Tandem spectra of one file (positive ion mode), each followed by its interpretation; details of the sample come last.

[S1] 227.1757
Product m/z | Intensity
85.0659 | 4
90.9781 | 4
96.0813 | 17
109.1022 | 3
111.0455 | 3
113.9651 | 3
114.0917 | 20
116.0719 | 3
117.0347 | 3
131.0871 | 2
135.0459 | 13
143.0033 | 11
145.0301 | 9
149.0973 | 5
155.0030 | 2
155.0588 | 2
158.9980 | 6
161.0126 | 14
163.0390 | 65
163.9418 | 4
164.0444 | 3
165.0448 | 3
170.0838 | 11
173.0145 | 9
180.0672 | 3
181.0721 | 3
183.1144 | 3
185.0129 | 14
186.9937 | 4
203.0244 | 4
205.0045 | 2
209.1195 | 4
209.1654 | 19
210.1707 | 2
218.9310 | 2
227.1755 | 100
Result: Best ion formula, uncertain: C12H23N2O2+. Elutes at 0.8 min.

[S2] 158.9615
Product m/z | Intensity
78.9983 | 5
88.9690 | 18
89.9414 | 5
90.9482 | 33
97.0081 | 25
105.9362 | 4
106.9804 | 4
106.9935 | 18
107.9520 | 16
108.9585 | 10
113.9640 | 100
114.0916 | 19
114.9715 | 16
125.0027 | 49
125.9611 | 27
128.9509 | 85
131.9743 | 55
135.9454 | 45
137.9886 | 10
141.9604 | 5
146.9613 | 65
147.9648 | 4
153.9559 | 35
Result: Likely inorganic or metal-containing ion. Elutes at 0.9 min.

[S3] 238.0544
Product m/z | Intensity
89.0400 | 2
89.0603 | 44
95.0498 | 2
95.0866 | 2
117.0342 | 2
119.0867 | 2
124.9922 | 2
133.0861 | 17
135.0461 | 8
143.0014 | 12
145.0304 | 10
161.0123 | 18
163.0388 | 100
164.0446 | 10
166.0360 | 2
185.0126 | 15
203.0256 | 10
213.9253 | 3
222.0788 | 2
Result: Reads as calcium adduct ion (CaC7H18O4S+). Elutes at 0.9 min.

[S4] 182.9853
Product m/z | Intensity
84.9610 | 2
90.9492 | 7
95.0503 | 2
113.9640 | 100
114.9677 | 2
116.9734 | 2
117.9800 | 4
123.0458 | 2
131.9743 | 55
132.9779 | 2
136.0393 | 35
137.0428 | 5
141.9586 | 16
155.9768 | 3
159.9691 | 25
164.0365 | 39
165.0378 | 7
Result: Likely inorganic or metal-containing ion. Elutes at 0.9 min.

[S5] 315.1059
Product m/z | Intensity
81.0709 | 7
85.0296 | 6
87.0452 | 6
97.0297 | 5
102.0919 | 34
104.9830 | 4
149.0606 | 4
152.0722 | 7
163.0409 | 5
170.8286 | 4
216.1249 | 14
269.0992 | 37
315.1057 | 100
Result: Best ion formula, uncertain: C12H20NaO8+. The call may need more than this one scan. Elutes at 0.9 min.

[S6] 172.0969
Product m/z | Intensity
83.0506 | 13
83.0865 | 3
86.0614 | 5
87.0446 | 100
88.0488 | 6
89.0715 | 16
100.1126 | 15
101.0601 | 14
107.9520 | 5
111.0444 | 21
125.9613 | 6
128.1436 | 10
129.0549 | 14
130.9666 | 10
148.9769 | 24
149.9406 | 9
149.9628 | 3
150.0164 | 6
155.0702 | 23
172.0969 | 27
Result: Best ion formula, uncertain: C8H14NO3+. Elutes at 0.9 min.
Peaks: 87.0446 = C4H7O2+ (C4H7NO lost); 100.1126 = C6H14N+ (C2O3 lost); 101.0601 = C5H9O2+ (C3H5NO lost); 111.0444 = C6H7O2+ (C2H7NO lost); 129.0549 = C6H9O3+ (C2H5N lost); 155.0702 = C8H11O3+ (NH3 lost); 172.0969 = C8H14NO3+ precursor

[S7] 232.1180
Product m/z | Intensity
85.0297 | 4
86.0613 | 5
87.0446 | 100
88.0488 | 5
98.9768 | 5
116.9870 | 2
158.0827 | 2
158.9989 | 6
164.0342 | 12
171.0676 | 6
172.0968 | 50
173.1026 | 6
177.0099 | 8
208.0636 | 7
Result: Best ion formula, uncertain: C10H18NO5+. A better scan would help confirm this. Elutes at 0.9 min.
Possible structures for C10H17NO5 [M+H]+ (probability): 2-[acetyl(2-acetyloxyethyl)amino]ethyl acetate, CC(=O)OCCN(CCOC(C)=O)C(C)=O: 14%; none of these: 86%
Peaks: 87.0446 = C4H7O2+; 172.0968 = C8H14NO3+ (C2H4O2 lost)

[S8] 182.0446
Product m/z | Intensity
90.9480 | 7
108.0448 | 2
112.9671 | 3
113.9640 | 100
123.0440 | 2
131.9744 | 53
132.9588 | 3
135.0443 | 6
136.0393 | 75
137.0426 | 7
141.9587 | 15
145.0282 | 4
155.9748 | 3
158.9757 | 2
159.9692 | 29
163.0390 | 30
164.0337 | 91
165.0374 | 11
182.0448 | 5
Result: Composition C8H8NO4+; not identified further. A better scan would help confirm this. Some main peaks are unassigned, so the spectrum may be mixed. Elutes at 0.9 min.

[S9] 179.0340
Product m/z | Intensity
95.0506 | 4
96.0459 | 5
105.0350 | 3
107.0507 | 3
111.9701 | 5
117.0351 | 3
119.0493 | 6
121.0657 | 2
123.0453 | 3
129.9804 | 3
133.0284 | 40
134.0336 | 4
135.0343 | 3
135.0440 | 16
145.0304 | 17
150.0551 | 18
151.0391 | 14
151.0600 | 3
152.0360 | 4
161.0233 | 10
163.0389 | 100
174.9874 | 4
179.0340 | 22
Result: Likely formula C9H6O4 ([M+H]+, ion C9H7O4+). Elutes at 1.0 min.

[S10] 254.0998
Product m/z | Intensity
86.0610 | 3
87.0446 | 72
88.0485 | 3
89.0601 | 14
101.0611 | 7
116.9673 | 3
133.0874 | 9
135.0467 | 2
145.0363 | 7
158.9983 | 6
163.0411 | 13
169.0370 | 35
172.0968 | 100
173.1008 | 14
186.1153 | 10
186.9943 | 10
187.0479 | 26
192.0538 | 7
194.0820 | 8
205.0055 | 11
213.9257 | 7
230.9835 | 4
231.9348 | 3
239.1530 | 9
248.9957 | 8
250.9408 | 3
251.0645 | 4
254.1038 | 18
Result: Likely formula C10H17NO5 ([M+Na]+, ion C10H17NNaO5+). Elutes at 1.0 min.
Possible structures for C10H17NO5 [M+Na]+ (probability): 2-[acetyl(2-acetyloxyethyl)amino]ethyl acetate, CC(=O)OCCN(CCOC(C)=O)C(C)=O: 45%; none of these: 55%
Peaks: 87.0446 = C4H7O2+; 89.0601 = C4H9O2+; 172.0968 = C8H14NO3+ (C2H3NaO2 lost); 194.0820 = C10H12NO3+ (H5NaO2 lost)

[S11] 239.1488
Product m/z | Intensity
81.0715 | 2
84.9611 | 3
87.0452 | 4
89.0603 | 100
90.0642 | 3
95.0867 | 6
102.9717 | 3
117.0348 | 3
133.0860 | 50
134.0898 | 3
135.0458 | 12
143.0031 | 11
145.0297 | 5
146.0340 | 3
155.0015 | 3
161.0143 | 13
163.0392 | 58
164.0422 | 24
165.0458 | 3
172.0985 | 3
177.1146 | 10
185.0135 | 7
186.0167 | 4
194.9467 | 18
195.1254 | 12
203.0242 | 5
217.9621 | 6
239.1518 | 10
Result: Tentatively pentaethylene glycol, OCCOCCOCCOCCOCCO (C10H22O6, [M+H]+). Elutes at 1.0 min.

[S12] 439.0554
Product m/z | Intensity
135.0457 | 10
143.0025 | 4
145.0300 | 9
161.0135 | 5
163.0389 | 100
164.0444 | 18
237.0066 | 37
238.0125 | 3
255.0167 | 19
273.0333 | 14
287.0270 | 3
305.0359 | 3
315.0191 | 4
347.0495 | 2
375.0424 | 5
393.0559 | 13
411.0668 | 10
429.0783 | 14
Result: Reads as calcium adduct ion (CaC17H19O11+). Elutes at 1.0 min.

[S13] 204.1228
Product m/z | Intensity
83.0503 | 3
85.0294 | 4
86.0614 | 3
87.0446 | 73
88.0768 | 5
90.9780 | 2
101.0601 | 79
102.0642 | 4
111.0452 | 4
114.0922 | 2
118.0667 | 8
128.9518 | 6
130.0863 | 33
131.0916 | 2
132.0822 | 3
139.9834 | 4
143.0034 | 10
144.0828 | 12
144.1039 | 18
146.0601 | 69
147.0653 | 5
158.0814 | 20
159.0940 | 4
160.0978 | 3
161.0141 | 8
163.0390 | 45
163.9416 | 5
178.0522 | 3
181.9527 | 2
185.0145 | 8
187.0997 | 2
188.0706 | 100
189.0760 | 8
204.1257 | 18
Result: Best ion formula, uncertain: C9H18NO4+. Some main peaks are unassigned, so the spectrum may be mixed. Elutes at 1.0 min.

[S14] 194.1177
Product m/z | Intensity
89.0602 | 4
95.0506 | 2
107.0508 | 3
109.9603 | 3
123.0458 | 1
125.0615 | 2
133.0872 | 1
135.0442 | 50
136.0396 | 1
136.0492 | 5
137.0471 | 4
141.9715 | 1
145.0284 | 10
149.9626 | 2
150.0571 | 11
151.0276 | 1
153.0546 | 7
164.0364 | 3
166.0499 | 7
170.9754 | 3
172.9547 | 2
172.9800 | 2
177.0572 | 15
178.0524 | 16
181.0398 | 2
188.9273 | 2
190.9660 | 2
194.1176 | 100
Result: Best ion formula, uncertain: C11H16NO2+. Elutes at 1.0 min.

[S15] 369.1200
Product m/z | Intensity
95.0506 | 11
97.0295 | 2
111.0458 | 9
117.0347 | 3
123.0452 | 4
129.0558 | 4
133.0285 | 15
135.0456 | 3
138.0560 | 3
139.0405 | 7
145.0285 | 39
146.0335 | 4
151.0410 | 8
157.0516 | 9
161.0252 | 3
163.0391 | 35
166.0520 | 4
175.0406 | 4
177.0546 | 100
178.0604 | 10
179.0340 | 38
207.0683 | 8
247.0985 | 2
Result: Best ion formula, uncertain: C17H21O9+. A better scan would help confirm this. Elutes at 1.0 min.
Peaks: 133.0285 = C8H5O2+; 145.0285 = C9H5O2+; 163.0391 = C9H7O3+; 177.0546 = C10H9O3+; 179.0340 = C9H7O4+

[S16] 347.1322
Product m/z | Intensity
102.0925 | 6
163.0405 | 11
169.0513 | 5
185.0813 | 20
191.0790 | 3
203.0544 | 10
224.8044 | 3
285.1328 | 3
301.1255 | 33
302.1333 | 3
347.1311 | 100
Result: Likely formula C13H24O9 ([M+Na]+, ion C13H24NaO9+). Elutes at 1.1 min.
Peaks: 185.0813 = C9H13O4+; 285.1328 = C12H22NaO6+ (CH2O3 lost); 301.1255 = C12H22NaO7+ (CH2O2 lost); 347.1311 = C13H24NaO9+ precursor

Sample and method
Species: Zea mays
MS platform: Q-Exactive
Study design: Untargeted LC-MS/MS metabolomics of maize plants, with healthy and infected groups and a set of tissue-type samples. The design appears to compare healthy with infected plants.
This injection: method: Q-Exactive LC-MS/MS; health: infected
Study: 3D-Maize I
Keywords: Maize, Metabolomics, LC-MS/MS
